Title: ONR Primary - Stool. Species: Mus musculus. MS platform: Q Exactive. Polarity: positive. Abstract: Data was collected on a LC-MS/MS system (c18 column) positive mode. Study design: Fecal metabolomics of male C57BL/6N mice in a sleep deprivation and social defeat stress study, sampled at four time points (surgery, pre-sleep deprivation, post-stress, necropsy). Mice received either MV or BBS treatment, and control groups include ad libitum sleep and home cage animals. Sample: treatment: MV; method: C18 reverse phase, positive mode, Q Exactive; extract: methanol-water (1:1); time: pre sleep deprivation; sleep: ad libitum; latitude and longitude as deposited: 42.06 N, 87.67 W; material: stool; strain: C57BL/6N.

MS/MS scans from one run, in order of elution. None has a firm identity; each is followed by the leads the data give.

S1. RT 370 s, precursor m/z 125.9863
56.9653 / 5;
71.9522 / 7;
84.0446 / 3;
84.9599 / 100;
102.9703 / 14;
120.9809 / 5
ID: Likely calcium adduct ion: CaC3H4NO2+.

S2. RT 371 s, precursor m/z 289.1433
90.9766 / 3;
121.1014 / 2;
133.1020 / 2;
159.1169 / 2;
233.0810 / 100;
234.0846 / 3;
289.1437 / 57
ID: Composition C17H21O4+; not identified further. A better scan would help confirm this.
Assigned peaks: m/z 233.0810 C13H13O4+; m/z 289.1437 C17H21O4+ (precursor)

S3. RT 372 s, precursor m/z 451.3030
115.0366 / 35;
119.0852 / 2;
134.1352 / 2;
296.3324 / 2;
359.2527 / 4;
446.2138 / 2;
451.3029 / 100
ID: Ion formula probably C24H44NaO6+.
Assigned peaks: m/z 115.0366 C3H8NaO3+; m/z 119.0852 C9H11+; m/z 451.3029 C24H44NaO6+ (precursor)
Possible structures for C24H44O6 [M+Na]+ (probability): Sorbitan monooleate, CCCCCCCCC=CCCCCCCCC(=O)OCC(O)C1OCC(O)C1O, p=0.07; Triheptanoin, CCCCCCC(=O)OCC(COC(=O)CCCCCC)OC(=O)CCCCCC, p=0.03; other, p=0.90

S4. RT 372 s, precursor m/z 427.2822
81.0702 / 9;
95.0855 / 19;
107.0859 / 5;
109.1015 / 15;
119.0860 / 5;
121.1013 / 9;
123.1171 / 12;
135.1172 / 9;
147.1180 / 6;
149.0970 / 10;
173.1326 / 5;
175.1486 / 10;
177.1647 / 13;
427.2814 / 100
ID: Ion formula probably C25H40NaO4+.
Assigned peaks: m/z 81.0702 C6H9+; m/z 95.0855 C7H11+; m/z 107.0859 C8H11+; m/z 109.1015 C8H13+; m/z 119.0860 C9H11+; m/z 121.1013 C9H13+; m/z 123.1171 C9H15+; m/z 135.1172 C10H15+; m/z 149.0970 C10H13O+; m/z 173.1326 C13H17+; m/z 175.1486 C13H19+; m/z 177.1647 C13H21+; m/z 427.2814 C25H40NaO4+ (precursor)

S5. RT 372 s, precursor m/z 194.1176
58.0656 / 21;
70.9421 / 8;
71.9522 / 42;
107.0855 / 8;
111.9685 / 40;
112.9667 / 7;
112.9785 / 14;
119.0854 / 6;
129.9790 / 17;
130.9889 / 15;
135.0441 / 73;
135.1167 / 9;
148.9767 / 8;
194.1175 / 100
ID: Likely formula C11H16NO2 ([M]+, ion C11H16NO2+).

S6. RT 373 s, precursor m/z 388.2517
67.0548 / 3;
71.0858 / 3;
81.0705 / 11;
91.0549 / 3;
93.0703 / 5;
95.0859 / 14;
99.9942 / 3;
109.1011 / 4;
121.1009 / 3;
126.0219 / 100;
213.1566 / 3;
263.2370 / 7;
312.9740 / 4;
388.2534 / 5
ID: Probably FA 18:2 amide of taurine, C20H37NO4S, as [M+H]+.
Assigned peaks: m/z 81.0705 C6H9+; m/z 93.0703 C7H9+; m/z 95.0859 C7H11+; m/z 126.0219 C2H8NO3S+; m/z 263.2370 C18H31O+; m/z 388.2534 C20H38NO4S+ (precursor)

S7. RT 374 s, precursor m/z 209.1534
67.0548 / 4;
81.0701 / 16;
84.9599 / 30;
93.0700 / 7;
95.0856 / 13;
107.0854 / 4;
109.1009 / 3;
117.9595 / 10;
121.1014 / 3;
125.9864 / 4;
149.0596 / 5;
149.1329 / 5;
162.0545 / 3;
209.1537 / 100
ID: Composition C13H21O2+; not identified further.
Assigned peaks: m/z 67.0548 C5H7+; m/z 81.0701 C6H9+; m/z 93.0700 C7H9+; m/z 95.0856 C7H11+; m/z 107.0854 C8H11+; m/z 109.1009 C8H13+; m/z 121.1014 C9H13+; m/z 149.1329 C11H17+; m/z 209.1537 C13H21O2+ (precursor)

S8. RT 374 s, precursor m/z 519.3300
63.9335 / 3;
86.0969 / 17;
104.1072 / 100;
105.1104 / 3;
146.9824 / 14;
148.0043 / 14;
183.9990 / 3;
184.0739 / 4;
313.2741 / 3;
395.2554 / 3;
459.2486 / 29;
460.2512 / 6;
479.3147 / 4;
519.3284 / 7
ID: Low-mass fragments fit 104.1072 C5H14NO+, 86.0969 C5H12N+. Possible markers: 104.1072 (choline).

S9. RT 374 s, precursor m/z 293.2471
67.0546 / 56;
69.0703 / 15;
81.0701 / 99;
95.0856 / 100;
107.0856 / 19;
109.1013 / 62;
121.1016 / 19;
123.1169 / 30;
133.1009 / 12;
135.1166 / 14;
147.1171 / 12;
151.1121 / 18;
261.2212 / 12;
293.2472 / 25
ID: A weak lead: FA 18:3 methyl ester, C19H32O2, [M+H]+.
Assigned peaks: m/z 67.0546 C5H7+; m/z 69.0703 C5H9+; m/z 81.0701 C6H9+; m/z 95.0856 C7H11+; m/z 107.0856 C8H11+; m/z 109.1013 C8H13+; m/z 121.1016 C9H13+; m/z 123.1169 C9H15+; m/z 133.1009 C10H13+; m/z 135.1166 C10H15+; m/z 147.1171 C11H15+; m/z 151.1121 C10H15O+; m/z 261.2212 C18H29O+; m/z 293.2472 C19H33O2+ (precursor)

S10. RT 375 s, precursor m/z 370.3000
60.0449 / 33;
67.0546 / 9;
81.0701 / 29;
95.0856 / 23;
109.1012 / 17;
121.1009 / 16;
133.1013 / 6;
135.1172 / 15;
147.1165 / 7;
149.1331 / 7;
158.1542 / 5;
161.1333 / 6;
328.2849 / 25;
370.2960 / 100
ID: Low-mass fragments fit 161.1333 C12H17+, 158.1542 C9H20NO+, 149.1331 C11H17+, 147.1165 C11H15+, 135.1172 C10H15+, 133.1013 C10H13+, 121.1009 C9H13+, 109.1012 C8H13+, 95.0856 C7H11+, 81.0701 C6H9+, 67.0546 C5H7+, 60.0449 C2H6NO+.

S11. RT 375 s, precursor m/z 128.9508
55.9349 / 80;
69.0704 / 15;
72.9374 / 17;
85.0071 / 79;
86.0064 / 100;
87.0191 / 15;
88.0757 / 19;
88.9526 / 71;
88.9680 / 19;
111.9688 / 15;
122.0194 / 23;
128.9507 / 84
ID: Likely inorganic or metal-containing ion.

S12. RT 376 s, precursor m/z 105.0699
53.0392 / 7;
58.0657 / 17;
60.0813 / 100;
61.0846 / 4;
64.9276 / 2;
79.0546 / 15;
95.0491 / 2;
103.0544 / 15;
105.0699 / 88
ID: Ion formula probably C8H9+.

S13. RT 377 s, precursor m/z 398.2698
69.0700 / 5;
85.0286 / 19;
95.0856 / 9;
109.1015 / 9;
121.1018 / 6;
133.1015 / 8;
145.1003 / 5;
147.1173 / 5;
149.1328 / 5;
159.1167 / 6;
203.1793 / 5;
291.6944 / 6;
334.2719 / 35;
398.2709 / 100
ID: Likely formula C20H41NO3S ([M+Na]+, ion C20H41NNaO3S+). This ion alone may not settle the call.
Assigned peaks: m/z 69.0700 C5H9+; m/z 85.0286 C4H5O2+; m/z 95.0856 C7H11+; m/z 109.1015 C8H13+; m/z 121.1018 C9H13+; m/z 133.1015 C10H13+; m/z 145.1003 C11H13+; m/z 147.1173 C11H15+; m/z 149.1328 C11H17+; m/z 159.1167 C12H15+; m/z 203.1793 C15H23+; m/z 334.2719 C19H37NNaO2+; m/z 398.2709 C20H41NNaO3S+ (precursor)

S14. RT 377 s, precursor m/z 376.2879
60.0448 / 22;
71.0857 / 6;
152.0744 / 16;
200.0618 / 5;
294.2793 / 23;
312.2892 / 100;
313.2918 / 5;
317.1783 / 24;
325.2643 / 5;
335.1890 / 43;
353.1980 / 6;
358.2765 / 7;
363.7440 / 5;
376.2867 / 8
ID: Likely formula C20H41NO3S ([M+H]+, ion C20H42NO3S+).
Assigned peaks: m/z 60.0448 C2H6NO+; m/z 71.0857 C5H11+; m/z 152.0744 C5H14NO2S+; m/z 294.2793 C19H36NO+; m/z 312.2892 C19H38NO2+; m/z 358.2765 C20H40NO2S+; m/z 376.2867 C20H42NO3S+ (precursor)

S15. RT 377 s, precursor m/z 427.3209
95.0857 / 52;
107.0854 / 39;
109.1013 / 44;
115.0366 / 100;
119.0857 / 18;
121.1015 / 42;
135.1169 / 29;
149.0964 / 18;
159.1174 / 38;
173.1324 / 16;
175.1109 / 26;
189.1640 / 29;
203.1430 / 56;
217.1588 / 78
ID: Low-mass fragments fit 173.1324 C13H17+, 159.1174 C12H15+, 149.0964 C10H13O+, 135.1169 C10H15+, 121.1015 C9H13+, 119.0857 C9H11+, 109.1013 C8H13+, 107.0854 C8H11+, 95.0857 C7H11+.
